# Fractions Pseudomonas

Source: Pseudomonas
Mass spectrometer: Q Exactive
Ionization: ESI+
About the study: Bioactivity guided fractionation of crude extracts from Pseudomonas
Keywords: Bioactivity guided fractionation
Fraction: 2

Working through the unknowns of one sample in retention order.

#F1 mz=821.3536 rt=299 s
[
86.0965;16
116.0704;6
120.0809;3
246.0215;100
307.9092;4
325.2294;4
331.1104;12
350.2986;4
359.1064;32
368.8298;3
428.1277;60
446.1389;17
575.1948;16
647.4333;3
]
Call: By mass alone: 116.0704 C5H10NO2+, 86.0965 C5H12N+. Commonly read as 86.0965 (leucine or isoleucine immonium), though other structures fit.

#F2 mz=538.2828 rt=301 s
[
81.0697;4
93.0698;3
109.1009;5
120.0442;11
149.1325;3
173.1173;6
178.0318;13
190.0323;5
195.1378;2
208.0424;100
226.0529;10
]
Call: Candidate ion formulas, none certain: C28H44NO7S+ (score 0.88, explains 100%). Top candidate: [M+H]+ of C28H43NO7S. If C28H44NO7S+: fragment formulas: 226.0529 C10H12NO3S+, 208.0424 C10H10NO2S+, 190.0323 C10H8NOS+, 178.0318 C9H8NOS+, 173.1173 C9H17O3+, 120.0442 C7H6NO+, 109.1009 C8H13+, 81.0697 C6H9+.

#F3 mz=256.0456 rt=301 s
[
89.0598;10
91.0542;6 C7H7+ (loss of C4H7NO2S2)
103.0209;28 C4H7OS+ (loss of C7H7NOS)
104.0471;6
104.9826;12 C3H5S2+ (loss of C8H9NO2)
137.0056;19 C7H5OS+ (loss of C4H9NOS)
178.0318;97 C9H8NOS+ (loss of C2H6OS)
190.0319;100 C10H8NOS+ (loss of CH6OS)
214.2530;19
215.2567;90
222.0586;37 C11H12NO2S+ (loss of H2S)
238.1524;11
239.1476;6
256.0460;77 precursor
]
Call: C11H14NO2S2+; most likely C11H13NO2S2 as [M+H]+. No structure assigned.

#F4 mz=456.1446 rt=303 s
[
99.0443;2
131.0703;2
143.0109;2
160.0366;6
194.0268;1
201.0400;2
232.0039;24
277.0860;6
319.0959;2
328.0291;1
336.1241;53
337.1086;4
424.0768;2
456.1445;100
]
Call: Unassigned.

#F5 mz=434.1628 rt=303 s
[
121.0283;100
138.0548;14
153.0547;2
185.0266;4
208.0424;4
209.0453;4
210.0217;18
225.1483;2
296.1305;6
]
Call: Candidate ion formulas, none certain: C22H28NO6S+ (score 0.87, explains 100%). If C22H28NO6S+: fragments: 296.1305 C15H22NO3S+, 210.0217 C9H8NO3S+, 209.0453 C10H9O5+, 208.0424 C10H10NO2S+, 138.0548 C7H8NO2+, 121.0283 C7H5O2+.

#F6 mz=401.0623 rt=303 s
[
120.0443;13 C7H6NO+
178.0320;13 C9H8NOS+
190.0321;3
194.0268;5 C9H8NO2S+
208.0426;100 C10H10NO2S+ (loss of C9H7NO2S)
]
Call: Ion formula probably C19H17N2O4S2+.

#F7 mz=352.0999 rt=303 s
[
120.0443;36 C7H6NO+
141.0700;12 C11H9+
143.0852;22 C11H11+
153.0699;21 C12H9+ (loss of C8H9NO3S)
161.0418;12 C10H9S+ (loss of C10H9NO3)
172.0342;9
181.0648;25 C13H9O+ (loss of C7H9NO2S)
182.0726;9
185.0421;8 C12H9S+ (loss of C8H9NO3)
187.0574;100 C12H11S+ (loss of C8H7NO3)
193.0192;9
215.0519;19 C13H11OS+ (loss of C7H7NO2)
308.0733;32 C18H14NO2S+ (loss of C2H4O)
334.0891;67 C20H16NO2S+ (loss of H2O)
]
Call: C20H18NO3S+; most likely C20H17NO3S as [M+H]+. No structure assigned.
Structure candidates for C20H17NO3S [M+H]+, most likely first: CC(=CC(=O)Nc1ccccc1C(=O)O)c1sc2ccccc2c1C 0.15; Cc1ccc(S(=O)(=O)NC2c3ccccc3Oc3ccccc32)cc1 0.08; other 0.77

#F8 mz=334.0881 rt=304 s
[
120.0442;17 C7H6NO+
141.0707;4
143.0855;47 C11H11+ (loss of C9H5NO2S)
151.0755;5
153.0697;19 C12H9+ (loss of C8H7NO2S)
155.0854;20 C12H11+ (loss of C8H5NO2S)
172.0340;18 C11H8S+•
187.0577;100 C12H11S+ (loss of C8H5NO2)
194.2376;4
198.9417;4
215.0525;25 C13H11OS+ (loss of C7H5NO)
232.0429;6 C12H10NO2S+ (loss of C8H6)
288.1053;7
334.0898;21 precursor
]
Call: Ion formula probably C20H16NO2S+. Another ion of the same compound would help confirm this.

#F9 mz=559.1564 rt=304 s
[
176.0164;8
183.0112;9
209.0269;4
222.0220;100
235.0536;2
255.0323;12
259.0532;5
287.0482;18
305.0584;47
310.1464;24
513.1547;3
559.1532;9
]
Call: Candidate ion formulas, none certain: C27H31N2O7S2+ (score 0.41, explains 97%).

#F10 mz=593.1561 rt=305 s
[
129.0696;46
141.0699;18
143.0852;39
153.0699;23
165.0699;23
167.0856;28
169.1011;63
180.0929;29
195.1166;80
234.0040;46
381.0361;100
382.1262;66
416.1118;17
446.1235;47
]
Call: By mass alone: 169.1011 C13H13+, 143.0852 C11H11+, 141.0699 C11H9+, 129.0696 C10H9+.

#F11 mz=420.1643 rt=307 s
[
117.0698;18 C9H9+
120.0444;17 C7H6NO+
141.0698;18 C11H9+
153.0698;26 C12H9+
165.0698;36 C13H9+
166.0776;15 C13H10+•
167.0854;75 C13H11+
169.1010;12 C13H13+
178.0322;15 C9H8NOS+
180.0932;36 C14H12+•
193.1008;8 C15H13+
195.1166;100 C15H15+
208.0426;36 C10H10NO2S+
300.0232;44
]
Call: Ion formula probably C25H26NO3S+. Another ion of the same compound would help confirm this.

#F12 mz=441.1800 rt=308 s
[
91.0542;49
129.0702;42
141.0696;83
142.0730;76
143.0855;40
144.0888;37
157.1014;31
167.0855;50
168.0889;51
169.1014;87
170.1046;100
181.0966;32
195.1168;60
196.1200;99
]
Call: By mass alone: 169.1014 C13H13+, 157.1014 C12H13+, 143.0855 C11H11+, 141.0696 C11H9+, 129.0702 C10H9+, 91.0542 C7H7+. Commonly read as 91.0542 (benzyl or tropylium), though other structures fit. Candidate ion formulas, none certain: C19H29N4O6S+ (score 0.12, explains 100%); C27H25N2O4+ (score 0.08, explains 96%).

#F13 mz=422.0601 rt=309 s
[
131.0490;24 C9H7O+
141.0698;3
143.0103;7 C7H4NaO2+
169.1014;4 C13H13+
175.0752;8 C11H11O2+
195.1166;2
302.0386;100
422.0601;50 precursor
]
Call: Ion formula probably C19H17N3NaO3S2+. Another ion of the same compound would help confirm this.

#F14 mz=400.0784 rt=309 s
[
121.0283;14 C7H5O2+
127.0323;26 C5H7N2S+
161.0201;40 C5H9N2S2+
161.0708;11 C9H9N2O+
190.0319;34 C10H8NOS+
194.0269;3
207.0585;26 C10H11N2OS+ (loss of C9H7NO2S)
280.0568;100 C12H14N3OS2+ (loss of C7H4O2)
400.0780;11 precursor
]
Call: C19H18N3O3S2+; most likely C19H17N3O3S2 as [M+H]+. No structure assigned.
Structure candidates for C19H17N3O3S2 [M+H]+, most likely first: CN(C)c1ccc(C=C2SC(=S)N(NC(=O)c3ccccc3O)C2=O)cc1 0.42; other 0.58

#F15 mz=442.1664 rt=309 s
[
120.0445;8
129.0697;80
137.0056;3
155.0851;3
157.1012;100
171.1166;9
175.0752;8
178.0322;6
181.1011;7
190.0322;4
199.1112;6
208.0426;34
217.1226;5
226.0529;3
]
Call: By mass alone: 171.1166 C13H15+, 157.1012 C12H13+, 129.0697 C10H9+. Candidate ion formulas, none certain: C24H28NO5S+ (score 0.13, explains 98%).
